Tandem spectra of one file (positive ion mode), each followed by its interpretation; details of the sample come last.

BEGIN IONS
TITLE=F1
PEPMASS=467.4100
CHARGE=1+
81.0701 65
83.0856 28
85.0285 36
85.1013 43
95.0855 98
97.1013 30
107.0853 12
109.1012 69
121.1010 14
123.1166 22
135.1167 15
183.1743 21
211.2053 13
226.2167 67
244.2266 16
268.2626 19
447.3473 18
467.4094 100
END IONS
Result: Fragments with one fitting formula: 109.1012 C8H13+, 107.0853 C8H11+, 97.1013 C7H13+, 95.0855 C7H11+, 85.1013 C6H13+, 85.0285 C4H5O2+, 83.0856 C6H11+, 81.0701 C6H9+. Retention 557 s.

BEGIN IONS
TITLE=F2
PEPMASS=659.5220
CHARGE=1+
81.0706 2 C6H9+
83.0863 2 C6H11+
95.0865 2 C7H11+
97.1021 2 C7H13+
109.1022 2
121.1025 1
267.2339 1
321.2396 13 C18H34NaO3+
322.2437 3
339.2935 1
349.2715 6 C20H38NaO3+
350.2801 1
377.2657 5 C21H38NaO4+
378.2719 1
405.2987 3
406.3074 2
642.6207 1
659.5215 100 C39H72NaO6+ precursor
END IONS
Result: Ion C39H72NaO6+, likely [M+Na]+ of C39H72O6; structure open. Confidence 0.80. Retention 578 s.
Ranked candidates for C39H72O6 [M+Na]+: CCCCCCC(O)CC=CCCCCCCCC(=O)OCCCOC(=O)CCCCCCCC=CCC(O)CCCCCC (0.11) | CCCCCCCCC1OC1CCCCCCCC(=O)OCC(C)OC(=O)CCCCCCCC1OC1CCCCCCCC (0.05) | none of these (0.84)

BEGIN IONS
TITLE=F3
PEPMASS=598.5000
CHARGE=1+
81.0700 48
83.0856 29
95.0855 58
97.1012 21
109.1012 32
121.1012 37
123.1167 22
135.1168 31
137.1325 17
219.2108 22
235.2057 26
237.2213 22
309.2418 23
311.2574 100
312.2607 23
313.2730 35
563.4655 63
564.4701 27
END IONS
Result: Precursor loses H2O + NH3 to 563.4655. Fragments with one fitting formula: 137.1325 C10H17+, 109.1012 C8H13+, 97.1012 C7H13+, 95.0855 C7H11+, 83.0856 C6H11+, 81.0700 C6H9+. Retention 568 s.

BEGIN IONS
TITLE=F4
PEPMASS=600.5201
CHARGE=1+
81.0701 33 C6H9+
83.0857 20 C6H11+
93.0699 10 C7H9+
95.0856 34 C7H11+
97.1014 17 C7H13+
107.0856 12 C8H11+
109.1014 21 C8H13+
121.1013 26
123.1169 14
135.1170 21
149.1327 10
219.2117 10 C16H27+
237.2213 18 C16H29O+
309.2415 12 C19H33O3+
311.2580 27 C19H35O3+
313.2733 26 C19H37O3+
565.4828 100 C35H65O5+ (H2O + NH3 lost)
566.4866 42
END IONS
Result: Best ion formula, uncertain: C35H70NO6+. Retention 596 s.

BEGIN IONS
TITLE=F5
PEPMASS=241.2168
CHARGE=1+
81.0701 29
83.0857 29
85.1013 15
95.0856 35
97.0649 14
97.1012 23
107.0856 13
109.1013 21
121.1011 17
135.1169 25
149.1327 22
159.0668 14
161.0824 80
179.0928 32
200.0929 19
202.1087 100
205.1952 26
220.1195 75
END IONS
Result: Best ion formula, uncertain: C15H29O2+. Much of the strong signal is not assigned to this ion. Retention 599 s.

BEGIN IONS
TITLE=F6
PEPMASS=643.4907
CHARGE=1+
81.0702 3 C6H9+
83.0864 3 C6H11+
95.0856 4 C7H11+
97.1021 3 C7H13+
109.1023 3
112.0881 3
121.1027 2
305.2089 5 C17H30NaO3+
307.2241 4 C17H32NaO3+
313.2794 2
317.2135 3
319.2237 8 C18H32NaO3+
339.2885 4
345.2397 10 C20H34NaO3+
347.2614 2
375.2573 3
401.2753 3
643.4908 100 C38H68NaO6+ precursor
END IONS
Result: Best ion formula, uncertain: C38H68NaO6+. Retention 553 s.

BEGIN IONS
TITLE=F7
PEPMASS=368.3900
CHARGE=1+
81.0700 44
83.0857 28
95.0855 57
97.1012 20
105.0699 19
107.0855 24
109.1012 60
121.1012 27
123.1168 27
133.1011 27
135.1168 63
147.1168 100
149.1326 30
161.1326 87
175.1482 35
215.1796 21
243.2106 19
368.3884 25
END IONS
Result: Fragments with one fitting formula: 161.1326 C12H17+, 147.1168 C11H15+, 133.1011 C10H13+, 109.1012 C8H13+, 107.0855 C8H11+, 105.0699 C8H9+, 97.1012 C7H13+, 95.0855 C7H11+, 83.0857 C6H11+, 81.0700 C6H9+. Candidate ion formulas, none certain: C24H50NO+ (92% of fragment height). Retention 590 s.

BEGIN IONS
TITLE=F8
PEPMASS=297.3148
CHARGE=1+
81.0700 62 C6H9+
83.0856 95 C6H11+
85.1013 63 C6H13+
93.0699 23
95.0855 69 C7H11+
97.1012 100 C7H13+
107.0855 23
109.1012 46 C8H13+
111.1168 42 C8H15+
121.1011 38
123.1167 24
135.1168 37
149.1325 29
163.1505 22
219.2108 38
237.2214 32
256.2674 23
257.2468 54
END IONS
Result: Best ion formula, uncertain: C20H41O+. Confidence 0.78. Retention 554 s.

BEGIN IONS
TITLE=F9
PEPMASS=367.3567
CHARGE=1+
81.0701 31 C6H9+
83.0857 82 C6H11+
85.1013 39 C6H13+
93.0699 11 C7H9+
95.0855 31 C7H11+
97.1012 100 C7H13+
98.1045 14
107.0855 12 C8H11+
109.1012 25 C8H13+
111.1168 51 C8H15+
121.1012 17
123.1168 13
125.1325 17 C9H17+
130.1590 16
135.1168 27
147.1168 20 C11H15+
149.1325 17
161.1326 17 C12H17+
END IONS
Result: A weak lead: FA 24:1, C24H46O2, [M+H]+. Confidence 0.51. Retention 550 s.

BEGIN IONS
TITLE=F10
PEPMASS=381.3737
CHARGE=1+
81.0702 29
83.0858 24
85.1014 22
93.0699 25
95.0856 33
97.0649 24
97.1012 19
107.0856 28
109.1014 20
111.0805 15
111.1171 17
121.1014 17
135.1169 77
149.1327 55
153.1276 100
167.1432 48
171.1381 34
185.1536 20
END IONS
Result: Candidate ion formulas, none certain: C25H49O2+ (97% of fragment height). Under C25H49O2+: peaks explained: 185.1536 C11H21O2+, 171.1381 C10H19O2+, 167.1432 C11H19O+, 153.1276 C10H17O+, 111.1171 C8H15+, 111.0805 C7H11O+, 109.1014 C8H13+, 107.0856 C8H11+, 97.1012 C7H13+, 97.0649 C6H9O+, 95.0856 C7H11+, 93.0699 C7H9+, 85.1014 C6H13+, 83.0858 C6H11+, 81.0702 C6H9+. Retention 592 s.

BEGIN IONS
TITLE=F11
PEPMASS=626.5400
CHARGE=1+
81.0701 67 C6H9+
83.0857 40 C6H11+
85.1013 26 C6H13+
93.0701 21 C7H9+
95.0856 78 C7H11+
97.1013 33 C7H13+
107.0855 20 C8H11+
109.1012 41 C8H13+
121.1012 35
123.1168 22
135.1185 31
311.2574 42 C19H35O3+
313.2732 100 C19H37O3+
314.2764 19
339.2896 85 C21H39O3+
353.2686 20 C21H37O4+
591.4988 68 C37H67O5+ (H2O + NH3 lost)
592.5020 36
END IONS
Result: Best ion formula, uncertain: C37H72NO6+. Retention 563 s.

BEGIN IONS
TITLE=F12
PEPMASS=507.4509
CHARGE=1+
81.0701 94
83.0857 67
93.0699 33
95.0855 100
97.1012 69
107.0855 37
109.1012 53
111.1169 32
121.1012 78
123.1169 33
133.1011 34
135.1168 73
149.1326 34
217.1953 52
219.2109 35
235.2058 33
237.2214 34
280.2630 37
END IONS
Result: Candidate ion formulas, none certain: C31H59N2O3+ (100% of fragment height). Under C31H59N2O3+: main product ions: 280.2630 C18H34NO+, 237.2214 C16H29O+, 235.2058 C16H27O+, 219.2109 C16H27+, 217.1953 C16H25+, 133.1011 C10H13+, 111.1169 C8H15+, 109.1012 C8H13+, 107.0855 C8H11+, 97.1012 C7H13+, 95.0855 C7H11+, 93.0699 C7H9+, 83.0857 C6H11+, 81.0701 C6H9+. Retention 552 s.

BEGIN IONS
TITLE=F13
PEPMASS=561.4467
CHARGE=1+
81.0701 6 C6H9+
83.0857 5 C6H11+
85.1022 2 C6H13+
93.0700 2 C7H9+
95.0856 7 C7H11+
97.1012 5 C7H13+
107.0867 1
109.1012 4 C8H13+
111.1168 3 C8H15+
121.1012 4
123.1171 2
135.1186 3
149.1345 1
262.2576 1
264.2687 7
309.2179 6
447.3560 1
561.4487 100 C33H62NaO5+ precursor
END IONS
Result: Best ion formula, uncertain: C33H62NaO5+. Retention 583 s.

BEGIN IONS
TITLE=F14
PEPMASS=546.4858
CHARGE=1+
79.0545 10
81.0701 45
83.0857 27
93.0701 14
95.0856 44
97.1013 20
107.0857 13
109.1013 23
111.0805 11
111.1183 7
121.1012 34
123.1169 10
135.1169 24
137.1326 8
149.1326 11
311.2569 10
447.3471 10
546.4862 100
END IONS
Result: Fragments with one fitting formula: 137.1326 C10H17+, 109.1013 C8H13+, 107.0857 C8H11+, 97.1013 C7H13+, 95.0856 C7H11+, 93.0701 C7H9+, 83.0857 C6H11+, 81.0701 C6H9+, 79.0545 C6H7+. Candidate ion formulas, none certain: C35H64NO3+ (83% of fragment height). Retention 585 s.

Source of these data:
Listed for the study as a whole: Homo sapiens, Propionibacterium acnes
Mass spectrometer: Q Exactive
Preparation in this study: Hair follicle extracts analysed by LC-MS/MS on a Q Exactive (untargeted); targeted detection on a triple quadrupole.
Sample metadata: material: hair follicle extract
Title: hair follicles propimycin detection
